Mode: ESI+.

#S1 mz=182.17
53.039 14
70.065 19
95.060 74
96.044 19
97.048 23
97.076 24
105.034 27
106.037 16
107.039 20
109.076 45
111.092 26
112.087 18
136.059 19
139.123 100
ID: Not annotated. RT 283 s.

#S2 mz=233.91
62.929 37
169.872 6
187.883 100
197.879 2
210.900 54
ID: Likely inorganic or metal-containing ion. RT 284 s.

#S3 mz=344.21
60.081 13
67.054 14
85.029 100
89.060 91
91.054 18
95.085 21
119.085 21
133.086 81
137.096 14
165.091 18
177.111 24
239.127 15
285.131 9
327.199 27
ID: Small ions: 133.086 C6H13O3+, 119.085 C9H11+, 95.085 C7H11+, 91.054 C7H7+, 89.060 C4H9O2+, 85.029 C4H5O2+, 67.054 C5H7+, 60.081 C3H10N+. Possible markers: 133.086 (polyethylene glycol unit), 91.054 (benzyl or tropylium), 89.060 (polyethylene glycol unit). RT 284 s.

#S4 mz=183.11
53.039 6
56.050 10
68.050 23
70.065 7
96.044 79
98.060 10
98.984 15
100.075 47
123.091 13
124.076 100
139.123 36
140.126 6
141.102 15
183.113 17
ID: Small ions: 141.102 C7H13N2O+, 100.075 C5H10NO+, 70.065 C4H8N+, 56.050 C3H6N+. RT 284 s.

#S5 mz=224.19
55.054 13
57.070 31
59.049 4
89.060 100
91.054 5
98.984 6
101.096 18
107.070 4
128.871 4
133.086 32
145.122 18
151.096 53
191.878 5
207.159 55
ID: Unassigned. RT 285 s.

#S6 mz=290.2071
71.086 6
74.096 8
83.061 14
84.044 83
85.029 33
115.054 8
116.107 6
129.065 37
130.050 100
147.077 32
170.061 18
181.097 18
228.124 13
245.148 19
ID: Small ions: 147.077 C5H11N2O3+, 130.050 C5H8NO3+, 116.107 C6H14NO+, 85.029 C4H5O2+, 84.044 C4H6NO+, 83.061 C4H7N2+, 74.096 C4H12N+, 71.086 C5H11+. Possible markers: 84.044 (glutamate or glutamine fragment). RT 286 s.

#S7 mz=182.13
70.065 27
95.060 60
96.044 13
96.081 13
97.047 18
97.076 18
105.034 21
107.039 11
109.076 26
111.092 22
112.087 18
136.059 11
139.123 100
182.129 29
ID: Small ions: 139.123 C8H15N2+, 112.087 C5H10N3+, 111.092 C6H11N2+, 109.076 C6H9N2+, 97.076 C5H9N2+, 96.081 C6H10N+, 96.044 C5H6NO+, 95.060 C5H7N2+, 70.065 C4H8N+. Possible markers: 70.065 (proline immonium). RT 286 s.

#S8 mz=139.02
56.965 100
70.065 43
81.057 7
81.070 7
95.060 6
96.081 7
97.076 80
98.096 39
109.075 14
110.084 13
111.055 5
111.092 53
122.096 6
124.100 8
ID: No annotation. RT 286 s.

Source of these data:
Source: Homo sapiens
Instrument: Q Exactive
Smoking: NonSmoker
Method: pHILIC, Q Exactive, positive mode MS/MS
Clinical group: resistant hypertension patients
Extract: chloroform/methanol/water (1:3:1)
Material: urine
Title: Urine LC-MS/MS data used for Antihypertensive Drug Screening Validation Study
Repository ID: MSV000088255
